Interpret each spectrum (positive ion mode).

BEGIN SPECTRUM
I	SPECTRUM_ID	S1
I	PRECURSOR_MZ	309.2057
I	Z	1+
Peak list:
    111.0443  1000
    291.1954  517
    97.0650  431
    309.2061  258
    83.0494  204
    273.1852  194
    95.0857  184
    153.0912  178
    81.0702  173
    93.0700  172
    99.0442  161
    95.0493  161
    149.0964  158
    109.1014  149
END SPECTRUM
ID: A weak lead: FA 18:4;O2, C18H28O4, [M+H]+. Elutes at 10.0 min.
Assigned peaks: 81.0702: C6H9+; 83.0494: C5H7O+; 93.0700: C7H9+; 95.0493: C6H7O+; 95.0857: C7H11+; 97.0650: C6H9O+; 99.0442: C5H7O2+; 109.1014: C8H13+; 111.0443: C6H7O2+; 149.0964: C10H13O+; 153.0912: C9H13O2+; 273.1852: C18H25O2+ (2 H2O lost); 291.1954: C18H27O3+ (H2O lost); 309.2061: C18H29O4+ precursor

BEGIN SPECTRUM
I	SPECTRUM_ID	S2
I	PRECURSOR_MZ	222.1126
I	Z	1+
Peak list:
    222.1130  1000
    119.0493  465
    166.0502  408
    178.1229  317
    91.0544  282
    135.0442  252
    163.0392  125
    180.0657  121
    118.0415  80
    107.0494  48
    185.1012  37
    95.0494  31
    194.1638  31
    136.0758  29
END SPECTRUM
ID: Ion C12H16NO3+, likely [M+H]+ of C12H15NO3; structure open. Elutes at 10.0 min.
Assigned peaks: 91.0544: C7H7+; 95.0494: C6H7O+; 107.0494: C7H7O+; 118.0415: C8H6O+•; 119.0493: C8H7O+; 135.0442: C8H7O2+ (C4H9NO lost); 136.0758: C8H10NO+ (C4H6O2 lost); 163.0392: C9H7O3+ (C3H9N lost); 166.0502: C8H8NO3+ (C4H8 lost); 178.1229: C11H16NO+ (CO2 lost); 180.0657: C9H10NO3+ (C3H6 lost); 222.1130: C12H16NO3+ precursor

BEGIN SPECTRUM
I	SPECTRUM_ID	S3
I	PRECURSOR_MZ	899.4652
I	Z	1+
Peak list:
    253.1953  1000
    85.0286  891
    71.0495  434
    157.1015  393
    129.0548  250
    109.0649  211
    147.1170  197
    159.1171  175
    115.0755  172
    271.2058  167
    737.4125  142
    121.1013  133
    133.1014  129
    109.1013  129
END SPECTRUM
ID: Ion C45H71O18+, likely [M+H]+ of C45H70O18; structure open. Likely class: Steroids and steroid derivatives. Elutes at 10.0 min.
Assigned peaks: 71.0495: C4H7O+; 85.0286: C4H5O2+; 109.0649: C7H9O+; 109.1013: C8H13+; 115.0755: C6H11O2+; 121.1013: C9H13+; 129.0548: C6H9O3+; 133.1014: C10H13+; 147.1170: C11H15+; 157.1015: C12H13+; 159.1171: C12H15+; 253.1953: C19H25+; 271.2058: C19H27O+; 737.4125: C39H61O13+

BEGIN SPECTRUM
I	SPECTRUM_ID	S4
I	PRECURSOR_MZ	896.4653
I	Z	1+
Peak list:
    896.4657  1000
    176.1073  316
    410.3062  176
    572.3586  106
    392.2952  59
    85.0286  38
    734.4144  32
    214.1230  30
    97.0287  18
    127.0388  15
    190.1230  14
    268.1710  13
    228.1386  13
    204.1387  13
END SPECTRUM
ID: Precursor loses C12H20O10 to 572.3586. By mass alone: 97.0287 C5H5O2+, 85.0286 C4H5O2+. No confident formula. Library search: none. Elutes at 10.0 min.

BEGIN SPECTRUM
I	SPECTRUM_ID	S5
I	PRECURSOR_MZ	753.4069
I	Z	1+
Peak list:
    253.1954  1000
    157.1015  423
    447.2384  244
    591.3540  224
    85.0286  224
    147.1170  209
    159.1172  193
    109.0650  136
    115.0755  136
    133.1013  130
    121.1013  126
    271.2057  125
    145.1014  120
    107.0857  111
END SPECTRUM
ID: Ion C39H61O14+, likely [M+H]+ of C39H60O14; structure open. Likely class: Steroids and steroid derivatives. Elutes at 10.0 min.
Assigned peaks: 85.0286: C4H5O2+; 107.0857: C8H11+; 109.0650: C7H9O+; 115.0755: C6H11O2+; 121.1013: C9H13+; 133.1013: C10H13+; 145.1014: C11H13+; 147.1170: C11H15+; 157.1015: C12H13+; 159.1172: C12H15+; 253.1954: C19H25+; 271.2057: C19H27O+; 447.2384: C25H35O7+; 591.3540: C33H51O9+

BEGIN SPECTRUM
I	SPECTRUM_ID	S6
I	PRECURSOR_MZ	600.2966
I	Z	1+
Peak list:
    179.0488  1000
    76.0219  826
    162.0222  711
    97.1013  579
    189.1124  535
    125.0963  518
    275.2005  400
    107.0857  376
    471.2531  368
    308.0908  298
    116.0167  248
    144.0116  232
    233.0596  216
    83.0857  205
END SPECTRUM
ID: Best ion formula, uncertain: C28H46N3O9S+. Elutes at 10.0 min.
Ranked candidates for C28H45N3O9S [M+H]+: CCC=CCC=CC(CC(=O)CCCCCCCC(=O)O)SCC(NC(=O)CCC(N)C(=O)O)C(=O)NCC(=O)O (in silico), p=0.13; not listed, p=0.87
Assigned peaks: 76.0219: C2H6NS+; 83.0857: C6H11+; 97.1013: C7H13+; 107.0857: C8H11+; 116.0167: C4H6NOS+; 125.0963: C8H13O+; 144.0116: C5H6NO2S+; 162.0222: C5H8NO3S+; 189.1124: C9H17O4+; 275.2005: C18H27O2+; 308.0908: C10H18N3O6S+; 471.2531: C23H39N2O6S+

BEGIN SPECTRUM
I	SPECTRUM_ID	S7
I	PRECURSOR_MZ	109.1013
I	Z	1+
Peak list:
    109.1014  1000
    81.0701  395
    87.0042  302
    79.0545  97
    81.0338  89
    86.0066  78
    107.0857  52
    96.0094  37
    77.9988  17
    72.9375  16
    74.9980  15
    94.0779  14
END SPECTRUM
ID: The ion is C8H13+. Elutes at 10.1 min.

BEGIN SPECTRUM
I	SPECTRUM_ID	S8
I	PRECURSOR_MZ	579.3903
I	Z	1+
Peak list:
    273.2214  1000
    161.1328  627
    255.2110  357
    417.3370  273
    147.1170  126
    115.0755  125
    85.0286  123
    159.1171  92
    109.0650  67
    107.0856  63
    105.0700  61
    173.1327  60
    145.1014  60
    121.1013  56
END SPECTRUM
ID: [M+H]+ of C33H54O8; probably Timosaponin a1, CC1CCC2(OC1)OC1CC3C4CCC5CC(OC6OC(CO)C(O)C(O)C6O)CCC5(C)C4CCC3(C)C1C2C or a near isomer. Elutes at 10.1 min.
Ranked candidates: Timosaponin a1, CC1CCC2(OC1)OC1CC3C4CCC5CC(OC6OC(CO)C(O)C(O)C6O)CCC5(C)C4CCC3(C)C1C2C as [M+H]+, p=0.06; Asparagoside B, CC(CCC1(O)OC2CC3C4CCC5CC(O)CCC5(C)C4CCC3(C)C2C1C)COC1OC(CO)C(O)C(O)C1O as [M+H-H2O]+, p=0.04; CC1CCC2(OC1)OC1CC3C4CCC5CC(OC(O)C(O)=C(O)C(O)CCO)CCC5(C)C4CCC3(C)C1C2C as [M+H]+, p=0.04; not listed, p=0.86
Assigned peaks: 85.0286: C4H5O2+; 105.0700: C8H9+; 107.0856: C8H11+; 109.0650: C7H9O+; 115.0755: C6H11O2+; 121.1013: C9H13+; 145.1014: C11H13+; 147.1170: C11H15+; 159.1171: C12H15+; 161.1328: C12H17+; 173.1327: C13H17+; 255.2110: C19H27+; 273.2214: C19H29O+; 417.3370: C27H45O3+

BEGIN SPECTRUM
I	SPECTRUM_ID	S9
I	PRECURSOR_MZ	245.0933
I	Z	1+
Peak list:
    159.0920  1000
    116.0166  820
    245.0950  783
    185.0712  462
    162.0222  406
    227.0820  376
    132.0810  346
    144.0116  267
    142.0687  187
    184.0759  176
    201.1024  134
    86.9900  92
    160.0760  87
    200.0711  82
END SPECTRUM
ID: Precursor loses H2O to 227.0820, CO2 to 201.1024, C2H4O2 to 185.0712, C3H2O3 to 159.0920. By mass alone: 159.0920 C10H11N2+, 132.0810 C9H10N+. No confident formula. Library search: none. Elutes at 10.1 min.

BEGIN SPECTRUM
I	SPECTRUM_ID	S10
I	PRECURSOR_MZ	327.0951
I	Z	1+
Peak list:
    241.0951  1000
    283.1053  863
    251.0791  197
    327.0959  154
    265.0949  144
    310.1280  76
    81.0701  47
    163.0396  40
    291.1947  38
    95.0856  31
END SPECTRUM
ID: Ion C15H16N2NaO5+, likely [M+Na]+ of C15H16N2O5; structure open. Elutes at 10.1 min.
Ranked candidates for C15H16N2O5 [M+Na]+: COC(=O)C(Cc1c[nH]c2ccccc12)NC(=O)CC(=O)O (in silico), p=0.17; not listed, p=0.83
Assigned peaks: 81.0701: C6H9+; 241.0951: C12H14N2NaO2+ (C3H2O3 lost); 251.0791: C13H12N2NaO2+ (C2H4O3 lost); 265.0949: C14H14N2NaO2+ (CH2O3 lost); 283.1053: C14H16N2NaO3+ (CO2 lost); 327.0959: C15H16N2NaO5+ precursor

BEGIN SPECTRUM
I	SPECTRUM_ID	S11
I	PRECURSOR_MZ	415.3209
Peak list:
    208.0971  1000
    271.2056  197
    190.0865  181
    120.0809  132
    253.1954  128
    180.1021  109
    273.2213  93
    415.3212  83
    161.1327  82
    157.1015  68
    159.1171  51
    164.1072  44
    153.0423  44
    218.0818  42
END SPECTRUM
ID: By mass alone: 161.1327 C12H17+, 159.1171 C12H15+, 157.1015 C12H13+, 120.0809 C8H10N+. No confident formula. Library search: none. Elutes at 10.1 min.

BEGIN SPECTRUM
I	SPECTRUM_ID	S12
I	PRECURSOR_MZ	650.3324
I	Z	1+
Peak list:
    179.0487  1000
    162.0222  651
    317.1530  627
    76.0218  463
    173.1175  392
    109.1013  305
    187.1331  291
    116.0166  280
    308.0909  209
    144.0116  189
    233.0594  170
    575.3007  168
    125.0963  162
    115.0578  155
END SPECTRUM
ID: Precursor loses C2H5NO2 to 575.3007. By mass alone: 173.1175 C9H17O3+, 125.0963 C8H13O+, 109.1013 C8H13+. No confident formula. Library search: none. Elutes at 10.1 min.

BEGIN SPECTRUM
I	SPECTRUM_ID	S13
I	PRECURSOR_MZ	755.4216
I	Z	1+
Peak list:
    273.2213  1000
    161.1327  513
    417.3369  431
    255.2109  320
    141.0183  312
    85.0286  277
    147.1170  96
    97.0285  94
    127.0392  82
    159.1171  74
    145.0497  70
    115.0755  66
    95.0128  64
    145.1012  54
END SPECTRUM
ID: Ion C39H63O14+, likely [M+H]+ of C39H62O14; structure open. Likely class: Steroids and steroid derivatives. Elutes at 10.1 min.
Assigned peaks: 85.0286: C4H5O2+; 95.0128: C5H3O2+; 97.0285: C5H5O2+; 115.0755: C6H11O2+; 127.0392: C6H7O3+; 141.0183: C6H5O4+; 145.0497: C6H9O4+; 145.1012: C11H13+; 147.1170: C11H15+; 159.1171: C12H15+; 161.1327: C12H17+; 255.2109: C19H27+; 273.2213: C19H29O+; 417.3369: C27H45O3+

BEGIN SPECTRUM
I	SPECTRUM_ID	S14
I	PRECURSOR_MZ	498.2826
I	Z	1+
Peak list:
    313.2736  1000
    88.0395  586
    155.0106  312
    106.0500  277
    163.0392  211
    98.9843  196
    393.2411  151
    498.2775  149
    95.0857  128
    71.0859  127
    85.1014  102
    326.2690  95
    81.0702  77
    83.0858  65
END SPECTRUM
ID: A weak lead: LPS 16:0, C22H44NO9P, [M+H]+. Elutes at 10.2 min.
Assigned peaks: 71.0859: C5H11+; 81.0702: C6H9+; 83.0858: C6H11+; 85.1014: C6H13+; 88.0395: C3H6NO2+; 95.0857: C7H11+; 98.9843: H4O4P+; 106.0500: C3H8NO3+; 155.0106: C3H8O5P+; 163.0392: C9H7O3+; 313.2736: C19H37O3+; 326.2690: C19H36NO3+; 393.2411: C19H38O6P+

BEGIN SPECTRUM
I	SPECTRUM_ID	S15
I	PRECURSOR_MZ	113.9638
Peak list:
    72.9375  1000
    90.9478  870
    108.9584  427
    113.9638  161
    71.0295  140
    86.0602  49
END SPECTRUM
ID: Reads as iron adduct ion (FeC2H4NO+). Elutes at 10.2 min.

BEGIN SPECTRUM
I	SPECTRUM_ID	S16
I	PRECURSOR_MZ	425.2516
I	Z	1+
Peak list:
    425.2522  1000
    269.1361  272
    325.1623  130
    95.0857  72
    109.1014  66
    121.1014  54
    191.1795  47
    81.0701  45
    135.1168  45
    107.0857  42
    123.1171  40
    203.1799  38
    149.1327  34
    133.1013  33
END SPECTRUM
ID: Ion C21H38NaO7+, likely [M+Na]+ of C21H38O7; structure open. Elutes at 10.3 min.
Assigned peaks: 81.0701: C6H9+; 95.0857: C7H11+; 107.0857: C8H11+; 109.1014: C8H13+; 121.1014: C9H13+; 123.1171: C9H15+; 133.1013: C10H13+; 135.1168: C10H15+; 149.1327: C11H17+; 191.1795: C14H23+; 203.1799: C15H23+; 269.1361: C12H22NaO5+; 325.1623: C15H26NaO6+; 425.2522: C21H38NaO7+ precursor

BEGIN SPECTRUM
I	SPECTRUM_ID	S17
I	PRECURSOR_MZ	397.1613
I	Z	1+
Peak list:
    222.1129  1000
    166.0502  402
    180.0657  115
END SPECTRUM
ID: Tentative formulas, best first: C18H25N2O8+ (100% of fragment height). Top candidate: [M+H]+ of C18H24N2O8. Under C18H25N2O8+: fragment formulas: 222.1129 C12H16NO3+, 180.0657 C9H10NO3+, 166.0502 C8H8NO3+. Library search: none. Elutes at 10.3 min.

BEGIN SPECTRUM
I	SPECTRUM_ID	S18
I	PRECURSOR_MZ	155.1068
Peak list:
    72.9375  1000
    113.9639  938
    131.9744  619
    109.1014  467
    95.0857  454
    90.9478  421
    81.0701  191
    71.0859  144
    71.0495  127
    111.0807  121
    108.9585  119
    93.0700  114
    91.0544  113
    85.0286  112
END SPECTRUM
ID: Ion C9H15O2+, likely [M+H]+ of C9H14O2; structure open. Some main peaks are unassigned, so the spectrum may be mixed. Elutes at 10.3 min.

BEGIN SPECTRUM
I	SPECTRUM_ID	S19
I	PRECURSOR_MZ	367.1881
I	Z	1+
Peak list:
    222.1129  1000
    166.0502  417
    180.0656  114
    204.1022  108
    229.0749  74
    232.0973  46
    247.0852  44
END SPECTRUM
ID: Tentative formulas, best first: C18H27N2O6+ (89% of fragment height). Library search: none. Elutes at 10.3 min.

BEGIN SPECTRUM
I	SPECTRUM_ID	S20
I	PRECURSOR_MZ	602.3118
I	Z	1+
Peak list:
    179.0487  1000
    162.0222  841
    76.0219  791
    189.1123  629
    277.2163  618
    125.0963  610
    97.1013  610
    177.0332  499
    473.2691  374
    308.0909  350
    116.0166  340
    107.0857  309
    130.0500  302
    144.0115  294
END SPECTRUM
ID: Ion C28H48N3O9S+, likely [M+H]+ of C28H47N3O9S; structure open. Likely class: Carboxylic acids and derivatives. Elutes at 10.3 min.
Assigned peaks: 76.0219: C2H6NS+; 97.1013: C7H13+; 107.0857: C8H11+; 116.0166: C4H6NOS+; 125.0963: C8H13O+; 130.0500: C5H8NO3+; 144.0115: C5H6NO2S+; 162.0222: C5H8NO3S+; 189.1123: C9H17O4+; 277.2163: C18H29O2+; 473.2691: C23H41N2O6S+

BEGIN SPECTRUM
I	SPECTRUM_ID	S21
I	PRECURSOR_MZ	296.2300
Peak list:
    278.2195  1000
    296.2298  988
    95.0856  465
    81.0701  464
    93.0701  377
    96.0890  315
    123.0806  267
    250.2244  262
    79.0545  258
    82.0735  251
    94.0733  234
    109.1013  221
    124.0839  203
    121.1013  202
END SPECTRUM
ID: The ion is C18H31O3+. What was isolated is the M+1 isotope of that ion. Elutes at 10.3 min.

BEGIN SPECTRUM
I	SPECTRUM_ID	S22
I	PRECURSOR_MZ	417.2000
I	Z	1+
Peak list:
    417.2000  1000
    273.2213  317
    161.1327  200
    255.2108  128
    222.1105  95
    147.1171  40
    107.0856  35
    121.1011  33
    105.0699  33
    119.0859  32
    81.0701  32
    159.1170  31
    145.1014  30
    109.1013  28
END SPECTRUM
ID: By mass alone: 161.1327 C12H17+, 159.1170 C12H15+, 147.1171 C11H15+, 145.1014 C11H13+, 121.1011 C9H13+, 119.0859 C9H11+, 109.1013 C8H13+, 107.0856 C8H11+, 105.0699 C8H9+, 81.0701 C6H9+. Tentative formulas, best first: C20H30N2NaO6+ (97% of fragment height). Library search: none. Elutes at 10.3 min.

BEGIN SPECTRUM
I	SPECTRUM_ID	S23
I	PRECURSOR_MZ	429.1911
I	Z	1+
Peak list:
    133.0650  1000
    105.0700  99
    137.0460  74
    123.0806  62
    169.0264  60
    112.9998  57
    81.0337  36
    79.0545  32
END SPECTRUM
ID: Best ion formula, uncertain: C24H29O7+. Elutes at 10.3 min.
Assigned peaks: 105.0700: C8H9+; 123.0806: C8H11O+; 133.0650: C9H9O+

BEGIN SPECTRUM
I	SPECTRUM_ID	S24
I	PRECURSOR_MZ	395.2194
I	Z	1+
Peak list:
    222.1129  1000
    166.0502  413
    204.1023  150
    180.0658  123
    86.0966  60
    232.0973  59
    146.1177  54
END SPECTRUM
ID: Best ion formula, uncertain: C23H32NaO4+. This ion alone may not settle the call. Some main peaks are unassigned, so the spectrum may be mixed. Elutes at 10.3 min.

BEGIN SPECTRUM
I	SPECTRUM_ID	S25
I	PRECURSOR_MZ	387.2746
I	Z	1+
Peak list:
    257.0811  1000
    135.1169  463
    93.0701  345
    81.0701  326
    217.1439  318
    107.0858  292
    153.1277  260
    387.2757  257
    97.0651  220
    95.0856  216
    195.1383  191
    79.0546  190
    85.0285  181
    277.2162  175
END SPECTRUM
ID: By mass alone: 153.1277 C10H17O+, 135.1169 C10H15+, 107.0858 C8H11+, 97.0651 C6H9O+, 95.0856 C7H11+, 93.0701 C7H9+, 85.0285 C4H5O2+, 81.0701 C6H9+, 79.0546 C6H7+. No confident formula. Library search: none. Elutes at 10.4 min.

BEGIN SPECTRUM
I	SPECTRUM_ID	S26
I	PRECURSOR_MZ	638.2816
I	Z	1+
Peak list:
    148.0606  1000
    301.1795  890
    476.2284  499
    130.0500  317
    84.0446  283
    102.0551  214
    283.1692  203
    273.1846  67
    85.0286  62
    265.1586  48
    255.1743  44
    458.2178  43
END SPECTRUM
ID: Ion C31H44NO13+, likely [M+H]+ of C31H43NO13; structure open. Elutes at 10.4 min.
Assigned peaks: 84.0446: C4H6NO+; 85.0286: C4H5O2+; 102.0551: C4H8NO2+; 130.0500: C5H8NO3+; 148.0606: C5H10NO4+; 255.1743: C18H23O+; 265.1586: C19H21O+; 273.1846: C18H25O2+; 283.1692: C19H23O2+; 301.1795: C19H25O3+; 458.2178: C25H32NO7+; 476.2284: C25H34NO8+

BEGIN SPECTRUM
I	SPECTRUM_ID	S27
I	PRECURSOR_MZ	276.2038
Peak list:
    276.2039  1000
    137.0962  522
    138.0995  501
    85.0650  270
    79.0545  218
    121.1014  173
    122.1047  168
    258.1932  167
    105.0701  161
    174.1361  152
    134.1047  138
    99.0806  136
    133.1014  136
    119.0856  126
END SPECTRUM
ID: Best ion formula, uncertain: C18H27O2+. What was isolated is the M+1 isotope of that ion. Elutes at 10.4 min.

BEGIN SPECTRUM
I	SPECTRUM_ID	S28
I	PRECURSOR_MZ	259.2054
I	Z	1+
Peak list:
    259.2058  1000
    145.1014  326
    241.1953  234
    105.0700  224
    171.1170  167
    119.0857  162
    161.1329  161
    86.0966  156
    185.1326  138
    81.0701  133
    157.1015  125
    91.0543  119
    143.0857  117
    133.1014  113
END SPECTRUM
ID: Precursor loses H2O to 241.1953. By mass alone: 171.1170 C13H15+, 161.1329 C12H17+, 157.1015 C12H13+, 145.1014 C11H13+, 143.0857 C11H11+, 133.1014 C10H13+, 119.0857 C9H11+, 105.0700 C8H9+, 91.0543 C7H7+, 81.0701 C6H9+. No confident formula. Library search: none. Elutes at 10.4 min.

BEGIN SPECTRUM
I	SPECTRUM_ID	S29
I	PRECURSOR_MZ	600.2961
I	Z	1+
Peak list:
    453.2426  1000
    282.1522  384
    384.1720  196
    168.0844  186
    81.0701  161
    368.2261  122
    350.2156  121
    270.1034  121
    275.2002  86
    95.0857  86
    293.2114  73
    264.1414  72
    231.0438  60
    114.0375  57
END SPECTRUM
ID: By mass alone: 95.0857 C7H11+, 81.0701 C6H9+. Tentative formulas, best first: C28H46N3O9S+ (100% of fragment height). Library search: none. Elutes at 10.4 min.

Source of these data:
Species: Solanum lycopersicum
Acquired on: Q Exactive
Preparation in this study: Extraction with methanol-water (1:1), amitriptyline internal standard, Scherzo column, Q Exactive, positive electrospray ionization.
Material: Endocarp
Extract: methanol-water (1:1)
Method: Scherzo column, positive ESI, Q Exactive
Dataset: Tomato Endophyte Positive Mode
MassIVE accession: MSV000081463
